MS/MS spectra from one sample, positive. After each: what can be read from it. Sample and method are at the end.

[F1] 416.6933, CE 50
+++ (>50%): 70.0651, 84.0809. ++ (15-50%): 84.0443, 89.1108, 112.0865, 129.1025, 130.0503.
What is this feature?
Low-mass fragments fit 129.1025 C6H13N2O+, 112.0865 C5H10N3+, 84.0809 C5H10N+, 84.0443 C4H6NO+, 70.0651 C4H8N+. Commonly read as 84.0809 (lysine or pipecolate immonium), 84.0443 (glutamate or glutamine fragment), 70.0651 (proline immonium), though other structures fit. Formula: undetermined. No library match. The spectrum may be mixed. Retention 15.0 min.

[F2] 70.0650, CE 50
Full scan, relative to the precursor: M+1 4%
+++ (>50%): 70.0650 [C4H8N+ (precursor)]. + (<15%): 41.0385 [C3H5+ (loss of CH3N)], 43.0541 [C3H7+ (loss of HCN)], 68.0494.
Best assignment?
The ion is C4H8N+. Retention 15.0 min.

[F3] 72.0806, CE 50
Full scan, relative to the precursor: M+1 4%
+++ (>50%): 55.0541 [C4H7+ (loss of NH3)], 72.0806 [C4H10N+ (precursor)]. + (<15%): 57.0572.
What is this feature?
The ion is C4H10N+. May be an in-source fragment. Retention 15.0 min.

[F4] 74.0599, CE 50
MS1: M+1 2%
+++ (>50%): 56.0494 [C3H6N+ (loss of H2O)], 74.0599 [C3H8NO+ (precursor)]. ++ (15-50%): 57.0334 [C3H5O+ (loss of NH3)]. + (<15%): 45.1074, 59.9909.
Annotation?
Ion C3H8NO+, likely [M+H]+ of C3H7NO; structure open. Retention 15.0 min.
Possible structures for C3H7NO [M+H]+ (probability): Aminoacetone, CC(=O)CN (0.37); Propanamide, CCC(N)=O (0.08); none of these (0.55)

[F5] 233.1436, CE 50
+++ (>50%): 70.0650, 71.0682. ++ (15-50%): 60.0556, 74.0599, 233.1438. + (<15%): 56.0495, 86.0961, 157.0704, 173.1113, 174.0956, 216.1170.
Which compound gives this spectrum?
[M+H]+ of C8H17N5O3; a weak lead is Arginylglycine, N=C(N)NCCCC(N)C(=O)NCC(=O)O or something close to it. Likely class: Carboxylic acids and derivatives. The selected precursor is its M+1 isotope peak. Retention 15.0 min.

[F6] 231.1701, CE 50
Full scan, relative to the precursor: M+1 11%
+++ (>50%): 72.0806 [C4H10N+ (loss of C7H13NO3)], 86.0963 [C5H12N+ (loss of C6H11NO3)]. ++ (15-50%): 70.0649 [C4H8N+ (loss of C7H15NO3)]. + (<15%): 55.0541 [C4H7+ (loss of C7H16N2O3)], 65.0386, 69.0700 [C5H9+ (loss of C6H14N2O3)], 200.0361.
What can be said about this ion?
[M+H]+ of C11H22N2O3; a weak lead is ValylIsoleucine, CCC(C)C(NC(=O)C(N)C(C)C)C(=O)O or something close to it. Likely class: Carboxylic acids and derivatives. Retention 15.0 min.

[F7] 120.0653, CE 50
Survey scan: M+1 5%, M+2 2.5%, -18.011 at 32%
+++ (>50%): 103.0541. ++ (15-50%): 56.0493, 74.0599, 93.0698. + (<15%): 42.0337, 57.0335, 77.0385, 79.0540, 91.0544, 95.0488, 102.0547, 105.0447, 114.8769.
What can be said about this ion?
The ion is C4H10NO3+. Retention 15.0 min.

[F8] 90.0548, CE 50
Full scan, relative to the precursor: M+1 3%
+++ (>50%): 44.0494 [C2H6N+ (loss of CH2O2)]. + (<15%): 40.0122, 44.9448, 44.9561, 58.0632, 59.0226, 61.9700, 65.0780, 66.8937, 72.0808, 76.9963, 81.0978, 84.0077, 86.0991, 90.0552 [C3H8NO2+ (precursor)].
What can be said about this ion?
Ion C3H8NO2+, likely [M+H]+ of C3H7NO2; structure open. A better scan would help confirm this. Retention 15.0 min.
Possible structures for C3H7NO2 [M+H]+ (probability): Sarcosine, CNCC(=O)O (0.33); none of these (0.67)

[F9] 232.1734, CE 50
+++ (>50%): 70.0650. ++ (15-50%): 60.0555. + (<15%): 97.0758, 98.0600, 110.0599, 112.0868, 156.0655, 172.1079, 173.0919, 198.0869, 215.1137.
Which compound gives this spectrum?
Ion C11H23N2O3+, likely [M+H]+ of C11H22N2O3; structure open. Likely class: Carboxylic acids and derivatives. The selected precursor is its M+1 isotope peak. The spectrum may be mixed. Retention 15.0 min.

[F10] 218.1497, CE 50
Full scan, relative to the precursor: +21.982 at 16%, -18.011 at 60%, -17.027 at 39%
+++ (>50%): 84.0807 [C5H10N+ (loss of C4H10N2O3)]. ++ (15-50%): 130.0865 [C6H12NO2+ (loss of C3H8N2O)]. + (<15%): 139.2403, 204.3984.
Best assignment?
The ion is C9H20N3O3+. Likely class: Carboxylic acids and derivatives. Retention 15.0 min.

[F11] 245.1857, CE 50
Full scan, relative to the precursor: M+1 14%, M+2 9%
+++ (>50%): 86.0963 [C5H12N+ (loss of C7H13NO3)]. ++ (15-50%): 70.0649 [C4H8N+ (loss of C8H17NO3)]. + (<15%): 69.0697 [C5H9+ (loss of C7H16N2O3)], 84.0807 [C5H10N+ (loss of C7H15NO3)], 110.0297, 112.0968, 120.0806 [C8H10N+ (loss of C4H15NO3)], 231.8092.
Which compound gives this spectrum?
[M+H]+ of C12H24N2O3; a weak lead is H-Leu-Ile-OH, CCC(C)C(NC(=O)C(N)CC(C)C)C(=O)O or something close to it. Likely class: Carboxylic acids and derivatives. Retention 15.0 min.

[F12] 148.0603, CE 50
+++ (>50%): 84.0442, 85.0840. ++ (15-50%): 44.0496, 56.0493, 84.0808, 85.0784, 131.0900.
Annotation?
The ion is C5H10NO4+. May be an in-source fragment. The spectrum may be mixed. Retention 15.0 min.

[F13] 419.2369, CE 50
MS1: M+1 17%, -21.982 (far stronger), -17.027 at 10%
+++ (>50%): 178.0598, 226.9663, 252.8285, 282.1791 [C12H25N3NaO3+ (loss of C6H7N3O)].
Annotation?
Ion C18H32N6NaO4+, likely [M+Na]+ of C18H32N6O4; structure open. Retention 15.0 min.
Possible structures for C18H32N6O4 [M+Na]+ (probability): CNCCCCC(NC(=O)C(N)C(C)C)C(=O)NC(Cc1cnc[nH]1)C(=O)O (in silico) (0.07); CC(C)CC(NC(=O)C(N)CCCCN)C(=O)NC(Cc1cnc[nH]1)C(=O)O (0.04); none of these (0.89)

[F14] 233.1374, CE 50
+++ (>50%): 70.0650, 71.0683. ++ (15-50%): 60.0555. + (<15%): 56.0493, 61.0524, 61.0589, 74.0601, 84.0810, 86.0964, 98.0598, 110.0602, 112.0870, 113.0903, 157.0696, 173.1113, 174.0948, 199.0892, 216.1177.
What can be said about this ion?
Low-mass fragments fit 86.0964 C5H12N+, 74.0601 C3H8NO+, 70.0650 C4H8N+. Commonly read as 70.0650 (proline immonium), though other structures fit. Formula: undetermined. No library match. The spectrum may be mixed. Retention 15.0 min.

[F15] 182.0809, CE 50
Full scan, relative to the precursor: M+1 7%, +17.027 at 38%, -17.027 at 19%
+++ (>50%): 75.3845, 123.0440 [C7H7O2+ (loss of C2H5NO)], 136.0761 [C8H10NO+ (loss of CH2O2)]. ++ (15-50%): 123.3387.
Identity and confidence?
Ion C9H12NO3+, likely [M+H]+ of C9H11NO3; structure open. A better scan would help confirm this. Retention 15.0 min.
Possible structures for C9H11NO3 [M+H]+ (probability): Tyrosine, NC(Cc1ccc(O)cc1)C(=O)O (0.39); 3-Hydroxyphenylalanine, NC(Cc1cccc(O)c1)C(=O)O (0.05); Adrenalone, CNCC(=O)c1ccc(O)c(O)c1 (0.05); none of these (0.51)

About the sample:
Organism: Escherichia coli
Mass spectrometer: Thermo Orbitrap Exploris 240
Time: 0 h
Dose: 4x MIC
Strain: clinical isolate
Material: culture supernatant
Data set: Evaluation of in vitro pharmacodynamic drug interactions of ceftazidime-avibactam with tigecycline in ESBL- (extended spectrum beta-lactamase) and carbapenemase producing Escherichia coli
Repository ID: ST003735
